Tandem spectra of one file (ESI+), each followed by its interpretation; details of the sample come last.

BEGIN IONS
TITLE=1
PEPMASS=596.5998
596.5942 6 precursor
580.6002 8
579.5930 49
578.5890 100 C38H76NO2+ (H2O lost)
560.5800 10
341.3648 6
340.3581 26 C22H46NO+
311.3101 5
257.2675 15
256.2651 67
238.2542 28 C16H32N+
95.0872 7
END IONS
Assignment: Tentatively the lipid Cer 38:0;O2 (C38H77NO3, [M+H]+). tR 10.7 min.

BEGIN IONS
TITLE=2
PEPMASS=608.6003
591.5916 4
590.5889 6 C39H76NO2+ (H2O lost)
264.2682 6 C18H34N+
255.2525 4
254.2479 16 C16H32NO+
251.2554 4
250.2532 17 C17H32N+
237.2410 18
236.2377 100 C16H30N+
225.2424 3
224.2378 8 C15H30N+
END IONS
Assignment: Tentatively the lipid Cer 39:1;O2 (C39H77NO3, [M+H]+). tR 10.8 min.

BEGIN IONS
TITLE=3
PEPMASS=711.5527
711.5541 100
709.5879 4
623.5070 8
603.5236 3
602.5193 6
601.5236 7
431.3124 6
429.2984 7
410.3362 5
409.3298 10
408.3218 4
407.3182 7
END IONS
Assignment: Ion formula probably C43H76NaO6+. tR 11.0 min.

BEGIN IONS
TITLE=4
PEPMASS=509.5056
509.5044 5 precursor
311.3115 6
310.3129 14
300.3108 6
299.3068 17 C18H39N2O+
283.2836 24
282.2803 94 C18H36NO+
281.2970 22
271.2780 11
255.2505 16
254.2479 100 C16H32NO+
253.2641 13 C16H33N2+
227.2192 4
226.2163 21 C14H28NO+
END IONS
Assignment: Tentatively N-[2-(tetradecanoylamino)ethyl]hexadecanamide, CCCCCCCCCCCCCCCC(=O)NCCNC(=O)CCCCCCCCCCCCC or a related isomer (C32H64N2O2, [M+H]+). tR 11.2 min.
Ranked candidates for C32H64N2O2 [M+H]+: N-[2-(tetradecanoylamino)ethyl]hexadecanamide, CCCCCCCCCCCCCCCC(=O)NCCNC(=O)CCCCCCCCCCCCC: 50%; not listed: 50%

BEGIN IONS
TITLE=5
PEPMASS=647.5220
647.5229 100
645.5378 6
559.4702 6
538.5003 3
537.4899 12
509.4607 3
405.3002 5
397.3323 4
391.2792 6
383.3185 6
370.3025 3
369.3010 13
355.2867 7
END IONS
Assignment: Ion formula C38H72NaO6+; adduct and structure open. A better scan would help confirm this. tR 11.4 min.

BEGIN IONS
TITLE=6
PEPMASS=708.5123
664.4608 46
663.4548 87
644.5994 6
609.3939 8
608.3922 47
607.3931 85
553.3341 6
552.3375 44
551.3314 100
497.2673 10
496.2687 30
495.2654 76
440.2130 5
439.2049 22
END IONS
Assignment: Neutral losses: C2H7N to 663.4548. Candidate ion formulas, none certain: C44H71NO4P+, score 0.11. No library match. tR 11.8 min.

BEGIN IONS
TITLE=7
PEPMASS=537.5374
300.3130 5
299.3060 20 C18H39N2O+
283.2836 21
282.2795 100 C18H36NO+
281.2971 16
END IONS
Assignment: Tentatively N-[2-(hexadecanoylamino)ethyl]hexadecanamide, CCCCCCCCCCCCCCCC(=O)NCCNC(=O)CCCCCCCCCCCCCCC or a related isomer (C34H68N2O2, [M+H]+). tR 12.0 min.
Ranked candidates for C34H68N2O2 [M+H]+: N-[2-(hexadecanoylamino)ethyl]hexadecanamide, CCCCCCCCCCCCCCCC(=O)NCCNC(=O)CCCCCCCCCCCCCCC: 68%; not listed: 32%

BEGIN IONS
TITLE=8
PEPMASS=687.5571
687.5533 100 precursor
685.4388 24
571.4781 4
550.4905 3
549.4890 9 C35H65O4+
523.4783 3
459.3470 4 C27H48NaO4+
437.3597 5 C25H50NaO4+
411.3471 5 C25H47O4+
405.2987 4 C23H42NaO4+
384.3195 3
383.3170 16 C23H43O4+
211.2040 4
109.1010 3 C8H13+
END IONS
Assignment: Ion formula C41H76NaO6+; adduct and structure open. tR 12.3 min.

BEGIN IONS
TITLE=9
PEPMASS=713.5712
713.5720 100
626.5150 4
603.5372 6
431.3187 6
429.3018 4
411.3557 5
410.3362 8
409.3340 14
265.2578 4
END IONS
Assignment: Ion formula probably C43H78NaO6+. A better scan would help confirm this. tR 12.7 min.

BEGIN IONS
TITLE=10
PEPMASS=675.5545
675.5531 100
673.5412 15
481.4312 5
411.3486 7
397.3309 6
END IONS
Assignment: Ion formula probably C40H76NaO6+. tR 13.0 min.

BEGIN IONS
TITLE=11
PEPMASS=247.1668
165.1166 14
149.0903 4
148.0872 23 C8H10N3+ (C4H9N3 lost)
125.0907 6
124.0871 100 C6H10N3+
107.0606 7 C6H7N2+
END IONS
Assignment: Ion formula probably C12H19N6+. tR 13.2 min.

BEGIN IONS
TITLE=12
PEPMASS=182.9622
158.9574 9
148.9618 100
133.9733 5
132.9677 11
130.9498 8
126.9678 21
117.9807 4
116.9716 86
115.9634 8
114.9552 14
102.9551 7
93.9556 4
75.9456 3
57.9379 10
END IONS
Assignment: Likely inorganic or metal-containing ion. tR 13.2 min.

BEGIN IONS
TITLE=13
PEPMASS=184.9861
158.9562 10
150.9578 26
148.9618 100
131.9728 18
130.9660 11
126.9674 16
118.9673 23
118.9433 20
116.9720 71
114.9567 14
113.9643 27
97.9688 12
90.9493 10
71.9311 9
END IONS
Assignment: Likely inorganic or metal-containing ion. tR 13.3 min.

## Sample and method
Source given for the study: food metagenome
Instrument: maXis
Extract: ethanol-water
Method: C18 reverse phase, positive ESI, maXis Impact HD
Material: beverage
Title: GFOP - Food - Plate1-26;28
